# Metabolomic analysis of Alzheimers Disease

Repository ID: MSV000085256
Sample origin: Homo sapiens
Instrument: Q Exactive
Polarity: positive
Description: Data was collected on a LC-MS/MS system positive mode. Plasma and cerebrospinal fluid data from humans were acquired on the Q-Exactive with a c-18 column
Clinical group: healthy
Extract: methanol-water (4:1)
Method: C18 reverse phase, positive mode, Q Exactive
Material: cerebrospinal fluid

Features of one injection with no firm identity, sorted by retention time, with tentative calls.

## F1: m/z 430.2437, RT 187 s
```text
- 216.1231; 100 C10H18NO4+
- 159.0652; 27 C7H11O4+ (piece *CCOC(=O)CCC(=O)OC)
- 430.2437; 27 C21H36NO8+ precursor
- 123.1171; 27
- 115.0393; 12 C5H7O3+ (piece *C(=O)CCC(=O)OC)
- 81.0705; 9 C6H9+
- 102.0918; 8 C5H12NO+
- 84.0814; 7 C5H10N+ tetrahydropyridinium (piperidine type)
- 99.0445; 5 C5H7O2+
- 176.0919; 4 C7H14NO4+
- 242.1385; 4
- 95.0860; 1
- 133.0498; 1
- 298.2018; 1
- 67.0549; 1
```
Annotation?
Likely COC(=O)CCC(=O)OCCN1C(C)(C)CC(OC(=O)CCC(=O)OC)CC1(C)C (C21H35NO8, [M+H]+).
Structure candidates for C21H35NO8 [M+H]+, most likely first: 0.78 COC(=O)CCC(=O)OCCN1C(C)(C)CC(OC(=O)CCC(=O)OC)CC1(C)C; 0.22 not listed

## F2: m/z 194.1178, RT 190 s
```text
- 194.1177; 100 C11H16NO2+ precursor
- 135.0442; 62 C8H7O2+ (C3H9N lost)
- 58.0660; 18 C3H8N+
- 107.0496; 3 C7H7O+ (C4H9NO lost)
- 129.9791; 3
- 111.9688; 2
- 170.9739; 1
- 59.0737; 1
- 148.1201; 1
- 102.0926; 1
```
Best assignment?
Tentatively (4-carboxyphenyl)methyl-trimethylazanium, C[N+](C)(C)Cc1ccc(C(=O)O)cc1 (C11H16NO2, [M]+).
Structure candidates for C11H16NO2 [M]+, most likely first: 0.58 (4-carboxyphenyl)methyl-trimethylazanium, C[N+](C)(C)Cc1ccc(C(=O)O)cc1; 0.06 (3-carboxyphenyl)methyl-trimethylazanium, C[N+](C)(C)Cc1cccc(C(=O)O)c1; 0.36 not listed

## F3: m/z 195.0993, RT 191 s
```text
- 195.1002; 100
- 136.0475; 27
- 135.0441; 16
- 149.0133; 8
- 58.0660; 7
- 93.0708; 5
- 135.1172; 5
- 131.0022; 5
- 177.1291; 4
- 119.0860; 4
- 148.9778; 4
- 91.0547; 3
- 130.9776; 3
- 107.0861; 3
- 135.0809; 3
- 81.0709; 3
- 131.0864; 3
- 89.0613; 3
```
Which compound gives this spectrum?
Tentative composition C9H16NaO3+. This spectrum alone may not be enough to confirm it.

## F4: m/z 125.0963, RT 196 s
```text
- 125.0964; 100 C8H13O+ precursor
- 55.0551; 69 C4H7+ (C4H6O lost)
- 97.1017; 36 C7H13+ (CO lost)
- 81.0705; 34 C6H9+ (C2H4O lost)
- 79.0549; 21 C6H7+ (C2H6O lost)
- 107.0859; 19 C8H11+ (H2O lost)
- 69.0706; 18 C5H9+ (C3H4O lost)
- 67.0550; 14 C5H7+ (C3H6O lost)
- 55.0187; 10 C3H3O+ (C5H10 lost)
- 83.0498; 10 C5H7O+ (C3H6 lost)
- 83.0861; 8 C6H11+ (C2H2O lost)
- 69.0342; 5 C4H5O+ (C4H8 lost)
- 91.0549; 3
- 105.0704; 2
- 57.0343; 2
- 97.0653; 2
- 109.0651; 1
- 97.0079; 1
```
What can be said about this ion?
C8H13O+; most likely C8H12O as [M+H]+. No structure assigned.

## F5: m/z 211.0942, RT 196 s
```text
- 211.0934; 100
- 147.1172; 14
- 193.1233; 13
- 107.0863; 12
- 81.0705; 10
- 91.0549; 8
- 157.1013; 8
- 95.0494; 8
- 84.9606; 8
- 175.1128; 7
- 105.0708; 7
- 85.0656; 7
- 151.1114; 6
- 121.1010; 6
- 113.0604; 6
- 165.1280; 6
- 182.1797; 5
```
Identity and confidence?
Tentative composition C9H16NaO4+. A better scan would help confirm this.

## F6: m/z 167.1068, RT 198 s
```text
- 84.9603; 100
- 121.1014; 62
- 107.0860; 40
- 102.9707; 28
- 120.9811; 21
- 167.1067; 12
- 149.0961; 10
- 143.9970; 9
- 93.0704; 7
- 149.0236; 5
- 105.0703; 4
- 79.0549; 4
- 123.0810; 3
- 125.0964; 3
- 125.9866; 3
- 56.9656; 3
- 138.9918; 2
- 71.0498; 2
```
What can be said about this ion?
The ion is C10H15O2+. Some main peaks are unassigned, so the spectrum may be mixed.

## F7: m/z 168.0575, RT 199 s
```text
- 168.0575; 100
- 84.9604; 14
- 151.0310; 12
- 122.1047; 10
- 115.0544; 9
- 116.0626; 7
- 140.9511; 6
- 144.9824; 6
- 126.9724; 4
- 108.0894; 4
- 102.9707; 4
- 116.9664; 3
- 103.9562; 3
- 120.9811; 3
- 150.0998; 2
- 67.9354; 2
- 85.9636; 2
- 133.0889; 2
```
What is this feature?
The ion is C9H11ClN+. Possibly formed in the source.

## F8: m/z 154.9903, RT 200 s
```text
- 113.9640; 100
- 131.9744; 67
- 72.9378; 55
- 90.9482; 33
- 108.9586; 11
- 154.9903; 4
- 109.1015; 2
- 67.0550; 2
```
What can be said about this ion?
Likely inorganic or metal-containing ion.

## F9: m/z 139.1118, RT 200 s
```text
- 56.9656; 100
- 139.1118; 77 C9H15O+ precursor
- 121.1014; 32 C9H13+ (H2O lost)
- 69.0706; 31 C5H9+ (C4H6O lost)
- 95.0861; 30 C7H11+ (C2H4O lost)
- 93.0704; 28 C7H9+ (C2H6O lost)
- 81.0705; 25 C6H9+ (C3H6O lost)
- 113.9640; 15
- 97.0652; 13 C6H9O+ (C3H6 lost)
- 79.0549; 11 C6H7+ (C3H8O lost)
- 72.9378; 11
- 67.0550; 11 C5H7+ (C4H8O lost)
- 131.9744; 10
- 83.0497; 10 C5H7O+ (C4H8 lost)
- 55.0550; 9 C4H7+ (C5H8O lost)
- 116.0022; 6
- 97.9918; 6
- 90.9483; 5
```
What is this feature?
The ion is C9H15O+.
Structure candidates, most likely first: 0.10 Trans,cis-2,6-Nonadienal, CCC=CCCC=CC=O as [M+H]+; 0.05 4-Hydroxynonenal, CCCCCC(O)C=CC=O as [M+H-H2O]+; 0.03 2-prop-2-enylcyclohexan-1-one, C=CCC1CCCCC1=O as [M+H]+; 0.82 not listed

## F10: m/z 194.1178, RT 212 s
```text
- 194.1177; 100 C11H16NO2+ precursor
- 135.0442; 58 C8H7O2+ (C3H9N lost)
- 58.0660; 18 C3H8N+
- 107.0496; 4 C7H7O+ (C4H9NO lost)
- 111.9689; 3
- 129.9790; 2
- 170.9729; 1
```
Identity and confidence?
Tentatively (4-carboxyphenyl)methyl-trimethylazanium, C[N+](C)(C)Cc1ccc(C(=O)O)cc1 (C11H16NO2, [M]+).
Structure candidates for C11H16NO2 [M]+, most likely first: 0.58 (4-carboxyphenyl)methyl-trimethylazanium, C[N+](C)(C)Cc1ccc(C(=O)O)cc1; 0.06 (3-carboxyphenyl)methyl-trimethylazanium, C[N+](C)(C)Cc1cccc(C(=O)O)c1; 0.36 not listed

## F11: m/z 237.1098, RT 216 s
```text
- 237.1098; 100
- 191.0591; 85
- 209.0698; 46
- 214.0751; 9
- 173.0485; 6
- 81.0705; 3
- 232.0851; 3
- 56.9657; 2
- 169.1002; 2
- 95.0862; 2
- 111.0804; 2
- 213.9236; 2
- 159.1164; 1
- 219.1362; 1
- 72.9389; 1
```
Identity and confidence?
The ion is C11H18NaO4+. This ion alone may not settle the call. Some main peaks are unassigned, so the spectrum may be mixed.

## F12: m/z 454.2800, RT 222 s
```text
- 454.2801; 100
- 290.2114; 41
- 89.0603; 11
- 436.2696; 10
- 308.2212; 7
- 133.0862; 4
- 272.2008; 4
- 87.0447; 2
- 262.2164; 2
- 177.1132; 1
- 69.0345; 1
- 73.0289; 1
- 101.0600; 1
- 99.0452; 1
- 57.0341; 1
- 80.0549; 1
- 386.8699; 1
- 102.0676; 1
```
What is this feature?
The ion is C24H40NO7+.

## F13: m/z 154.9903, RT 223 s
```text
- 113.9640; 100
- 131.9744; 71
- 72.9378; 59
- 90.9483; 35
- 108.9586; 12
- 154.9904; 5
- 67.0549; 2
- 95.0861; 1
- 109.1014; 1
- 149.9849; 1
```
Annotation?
Likely inorganic or metal-containing ion.

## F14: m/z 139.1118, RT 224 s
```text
- 139.1118; 100 C9H15O+ precursor
- 56.9656; 84
- 95.0861; 46 C7H11+ (C2H4O lost)
- 69.0706; 45 C5H9+ (C4H6O lost)
- 121.1014; 42 C9H13+ (H2O lost)
- 93.0704; 42 C7H9+ (C2H6O lost)
- 81.0705; 39 C6H9+ (C3H6O lost)
- 97.0653; 16 C6H9O+ (C3H6 lost)
- 55.0551; 15 C4H7+ (C5H8O lost)
- 79.0549; 14 C6H7+ (C3H8O lost)
- 67.0550; 14 C5H7+ (C4H8O lost)
- 83.0498; 11 C5H7O+ (C4H8 lost)
- 97.1017; 9 C7H13+ (C2H2O lost)
- 113.9640; 9
- 72.9378; 6
- 131.9742; 6
- 116.0021; 5
- 111.1171; 5 C8H15+ (CO lost)
```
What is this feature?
The ion is C9H15O+.
Structure candidates, most likely first: 0.10 Trans,cis-2,6-Nonadienal, CCC=CCCC=CC=O as [M+H]+; 0.05 4-Hydroxynonenal, CCCCCC(O)C=CC=O as [M+H-H2O]+; 0.03 2-prop-2-enylcyclohexan-1-one, C=CCC1CCCCC1=O as [M+H]+; 0.82 not listed

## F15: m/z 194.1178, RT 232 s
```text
- 194.1177; 100 C11H16NO2+ precursor
- 135.0442; 61 C8H7O2+ (C3H9N lost)
- 58.0659; 18 C3H8N+
- 107.0495; 4 C7H7O+ (C4H9NO lost)
- 129.9791; 3
- 111.9687; 2
- 189.0430; 1
- 70.9425; 1
- 170.9740; 1
```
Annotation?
Tentatively (4-carboxyphenyl)methyl-trimethylazanium, C[N+](C)(C)Cc1ccc(C(=O)O)cc1 (C11H16NO2, [M]+).
Structure candidates for C11H16NO2 [M]+, most likely first: 0.58 (4-carboxyphenyl)methyl-trimethylazanium, C[N+](C)(C)Cc1ccc(C(=O)O)cc1; 0.06 (3-carboxyphenyl)methyl-trimethylazanium, C[N+](C)(C)Cc1cccc(C(=O)O)c1; 0.36 not listed
